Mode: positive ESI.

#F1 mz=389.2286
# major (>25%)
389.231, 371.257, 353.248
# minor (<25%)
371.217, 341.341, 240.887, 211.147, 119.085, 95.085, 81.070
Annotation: Tentative composition C21H34NaO5+. Observed at 3.6 min.

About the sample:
Sample origin: Rattus norvegicus
MS platform: Q Exactive
This injection: extract: 50% MeOH; material: cecum; method: C18 reverse phase, positive mode, Q Exactive; setting: site MI
Study: CMI - SEED - Cecum Metabolomics
Tags: rat, cecum, SEED, CMI
MassIVE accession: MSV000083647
